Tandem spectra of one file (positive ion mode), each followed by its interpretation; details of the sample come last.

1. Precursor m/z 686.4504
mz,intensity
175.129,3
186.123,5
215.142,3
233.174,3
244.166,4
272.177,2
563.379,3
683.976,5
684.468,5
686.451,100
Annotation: Formula: undetermined. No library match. Retention 5.8 min.

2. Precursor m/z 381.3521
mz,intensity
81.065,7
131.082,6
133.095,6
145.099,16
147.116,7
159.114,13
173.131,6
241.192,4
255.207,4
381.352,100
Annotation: Tentative composition C28H45+. A better scan would help confirm this. Retention 5.8 min.

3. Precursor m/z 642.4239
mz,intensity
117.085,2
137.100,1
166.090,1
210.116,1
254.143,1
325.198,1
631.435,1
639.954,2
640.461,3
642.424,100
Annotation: Formula: undetermined. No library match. Retention 5.9 min.

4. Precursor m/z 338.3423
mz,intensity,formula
111.113,3,
121.097,4,
135.115,3,C10H15+
156.135,3,
184.169,3,C11H22NO+
254.246,4,C16H32NO+ loss of C6H12
303.305,8,C22H39+ loss of H2O + NH3
321.316,16,C22H41O+ loss of NH3
322.320,3,
338.342,100,C22H44NO+ (precursor)
Annotation: Likely the lipid FA 22:1 amide (C22H43NO, [M+H]+). (p = 0.77). Retention 5.9 min.

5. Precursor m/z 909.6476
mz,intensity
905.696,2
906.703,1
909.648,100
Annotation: Tentative composition C46H94NaO15+. This ion alone may not settle the call. Retention 6.0 min.

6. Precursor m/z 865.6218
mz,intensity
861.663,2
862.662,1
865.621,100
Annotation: Tentative composition C44H90NaO14+. This ion alone may not settle the call. Retention 6.0 min.

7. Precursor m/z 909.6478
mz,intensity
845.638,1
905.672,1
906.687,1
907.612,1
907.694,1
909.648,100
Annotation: Tentative composition C46H94NaO15+. This ion alone may not settle the call. Retention 6.0 min.

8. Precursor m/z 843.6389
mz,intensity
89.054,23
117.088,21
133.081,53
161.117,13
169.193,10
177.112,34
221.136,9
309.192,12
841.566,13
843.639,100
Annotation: C44H91O14+; most likely C44H90O14 as [M+H]+. No structure assigned. Retention 6.0 min.

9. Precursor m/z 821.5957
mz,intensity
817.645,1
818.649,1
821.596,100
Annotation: Tentative composition C42H86NaO13+. This ion alone may not settle the call. Retention 6.0 min.

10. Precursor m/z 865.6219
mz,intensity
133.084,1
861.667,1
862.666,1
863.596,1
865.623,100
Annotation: Tentative composition C44H90NaO14+. This ion alone may not settle the call. Retention 6.0 min.

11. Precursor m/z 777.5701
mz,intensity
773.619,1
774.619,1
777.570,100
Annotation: The ion is C40H82NaO12+. This ion alone may not settle the call. Retention 6.0 min.

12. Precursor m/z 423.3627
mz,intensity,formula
95.081,8,
121.097,11,
137.130,10,
205.194,10,C15H25+
217.194,14,C16H25+
219.173,23,C15H23O+
327.268,69,C23H35O+ loss of C7H12
328.273,12,
339.267,18,C24H35O+ loss of C6H12
423.363,100,C30H47O+ (precursor)
Annotation: C30H47O+; most likely C30H46O as [M+H]+. No structure assigned. (p = 0.84). Retention 6.0 min.

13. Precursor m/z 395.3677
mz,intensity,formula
81.065,6,
133.097,6,
145.099,11,C11H13+
147.115,7,C11H15+
157.099,4,
159.115,15,C12H15+
173.131,5,C13H17+
241.192,4,C18H25+
255.209,5,C19H27+
395.367,100,C29H47+ (precursor)
Annotation: Tentative composition C29H47+. Class: Steroids and steroid derivatives. (p = 0.88). Retention 6.0 min.
Candidates, with the chance of each: 0.19 Ikshusterol, CCC(CCC(C)C1CCC2C3C(O)C=C4CC(O)CCC4(C)C3CCC12C)C(C)C as [M+H-2H2O]+ | 0.04 Stigmast-4-ene-3,6-diol, CCC(CCC(C)C1CCC2C3CC(O)C4=CC(O)CCC4(C)C3CCC12C)C(C)C as [M+H-2H2O]+ | 0.04 CCC(CCC(C)C1CCC2C3C=CC4=CC=CCC4(C)C3CCC12C)C(C)C as [M+H]+ | 0.73 other

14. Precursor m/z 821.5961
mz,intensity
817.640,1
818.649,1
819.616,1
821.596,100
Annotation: Tentative composition C42H86NaO13+. This ion alone may not settle the call. Retention 6.0 min.

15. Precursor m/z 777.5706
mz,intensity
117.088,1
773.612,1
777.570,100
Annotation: The ion is C40H82NaO12+. This ion alone may not settle the call. Retention 6.0 min.

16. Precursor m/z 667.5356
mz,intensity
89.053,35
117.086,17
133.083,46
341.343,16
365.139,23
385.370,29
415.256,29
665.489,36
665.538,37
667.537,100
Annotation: Tentative composition C36H75O10+. Retention 6.0 min.

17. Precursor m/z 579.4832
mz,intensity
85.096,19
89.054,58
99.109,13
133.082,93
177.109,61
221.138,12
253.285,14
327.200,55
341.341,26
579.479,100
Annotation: C32H67O8+; most likely C32H66O8 as [M+H]+. No structure assigned. Some main peaks are unassigned, so the spectrum may be mixed. Retention 6.1 min.

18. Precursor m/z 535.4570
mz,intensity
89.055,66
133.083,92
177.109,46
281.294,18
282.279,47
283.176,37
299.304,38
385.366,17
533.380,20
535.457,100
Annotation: Tentative composition C30H63O7+. A better scan would help confirm this. Some main peaks are unassigned, so the spectrum may be mixed. Retention 6.1 min.

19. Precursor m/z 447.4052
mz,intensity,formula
85.096,7,
89.055,76,
99.114,6,
107.065,12,
133.084,40,
151.095,8,C6H15O4+
177.109,16,
195.121,75,C8H19O5+
196.124,5,
447.404,100,C26H55O5+ (precursor)
Annotation: C26H55O5+; most likely C26H54O5 as [M+H]+. No structure assigned. (p = 0.95). Retention 6.1 min.
Candidates for C26H54O5 [M+H]+, with the chance of each: 0.49 2-[2-[2-(2-octadecoxyethoxy)ethoxy]ethoxy]ethanol, CCCCCCCCCCCCCCCCCCOCCOCCOCCOCCO | 0.51 other

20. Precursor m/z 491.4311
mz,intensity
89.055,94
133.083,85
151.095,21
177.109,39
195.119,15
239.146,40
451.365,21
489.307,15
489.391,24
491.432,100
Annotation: C28H59O6+; most likely C28H58O6 as [M+H]+. No structure assigned. Some main peaks are unassigned, so the spectrum may be mixed. Retention 6.1 min.

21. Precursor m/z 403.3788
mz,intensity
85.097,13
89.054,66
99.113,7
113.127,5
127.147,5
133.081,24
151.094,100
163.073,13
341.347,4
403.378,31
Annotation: Tentative composition C24H51O4+. A better scan would help confirm this. Some main peaks are unassigned, so the spectrum may be mixed. Retention 6.1 min.

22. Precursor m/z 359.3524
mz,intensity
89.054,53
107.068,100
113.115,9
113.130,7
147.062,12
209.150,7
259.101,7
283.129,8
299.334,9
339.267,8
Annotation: The ion is C22H47O3+. A better scan would help confirm this. Some main peaks are unassigned, so the spectrum may be mixed. Retention 6.1 min.

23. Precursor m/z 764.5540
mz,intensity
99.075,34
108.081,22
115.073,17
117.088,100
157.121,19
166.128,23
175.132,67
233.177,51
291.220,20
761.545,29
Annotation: Fragments with one fitting formula: 108.081 C7H10N+. Formula: undetermined. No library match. Retention 6.2 min.

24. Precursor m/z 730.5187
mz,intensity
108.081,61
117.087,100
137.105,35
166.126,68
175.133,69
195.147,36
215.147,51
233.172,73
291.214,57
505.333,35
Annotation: Tentative composition C41H74NNaO6P+. This ion alone may not settle the call. Retention 6.2 min.

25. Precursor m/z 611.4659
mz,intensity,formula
108.082,4,
217.160,4,C15H21O+
285.222,4,
405.346,5,C30H45+
423.363,100,C30H47O+
424.367,35,
425.379,7,C30H49O+
590.548,4,
608.529,4,
609.504,12,
Annotation: C39H63O5+; most likely C39H62O5 as [M+H]+. No structure assigned. A better scan would help confirm this. (p = 0.81). Retention 6.2 min.

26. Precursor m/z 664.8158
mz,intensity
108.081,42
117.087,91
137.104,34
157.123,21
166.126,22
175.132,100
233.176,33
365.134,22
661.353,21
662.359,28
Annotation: Fragments with one fitting formula: 108.081 C7H10N+. Formula: undetermined. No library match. Retention 6.3 min.

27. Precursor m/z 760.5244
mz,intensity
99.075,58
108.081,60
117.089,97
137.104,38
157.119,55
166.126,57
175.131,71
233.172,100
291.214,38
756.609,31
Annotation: Fragments with one fitting formula: 108.081 C7H10N+. Formula: undetermined. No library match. Retention 6.3 min.

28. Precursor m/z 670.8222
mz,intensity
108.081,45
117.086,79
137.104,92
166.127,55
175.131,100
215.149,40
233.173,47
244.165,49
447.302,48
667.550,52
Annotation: Fragments with one fitting formula: 108.081 C7H10N+. Formula: undetermined. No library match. Retention 6.3 min.

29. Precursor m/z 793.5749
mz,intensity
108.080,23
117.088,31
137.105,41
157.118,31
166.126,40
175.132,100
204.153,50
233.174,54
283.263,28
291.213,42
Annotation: Tentative composition C46H82O8P+. This ion alone may not settle the call. Retention 6.3 min.

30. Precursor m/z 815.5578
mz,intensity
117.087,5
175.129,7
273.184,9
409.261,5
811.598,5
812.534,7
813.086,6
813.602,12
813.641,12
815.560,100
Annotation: Tentative composition C46H81NaO8P+. This ion alone may not settle the call. Retention 6.3 min.

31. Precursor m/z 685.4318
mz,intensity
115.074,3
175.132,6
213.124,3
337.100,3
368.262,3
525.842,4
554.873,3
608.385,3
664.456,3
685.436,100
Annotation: Tentative composition C42H63NaO4P+. This ion alone may not settle the call. Retention 6.5 min.

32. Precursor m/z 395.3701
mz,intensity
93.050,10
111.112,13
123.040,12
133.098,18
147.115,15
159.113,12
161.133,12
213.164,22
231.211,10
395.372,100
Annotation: Formula: undetermined. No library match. Retention 6.7 min.

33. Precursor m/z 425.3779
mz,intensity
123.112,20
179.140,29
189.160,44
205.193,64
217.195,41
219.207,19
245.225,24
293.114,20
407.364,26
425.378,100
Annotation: The ion is C30H49O+. Retention 6.7 min.

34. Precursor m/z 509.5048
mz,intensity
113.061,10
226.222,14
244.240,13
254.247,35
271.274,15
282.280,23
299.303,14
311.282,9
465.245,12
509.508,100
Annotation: Fragments with one fitting formula: 113.061 C6H9O2+. Candidate ion formulas, none certain: C32H65N2O2+, score 0.23. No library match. Retention 7.0 min.

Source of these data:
Organism or sample type: Homo sapiens
Instrument: maXis
Material: skin
Clinical group: healthy
Dataset: DrugMetabolism
Tags: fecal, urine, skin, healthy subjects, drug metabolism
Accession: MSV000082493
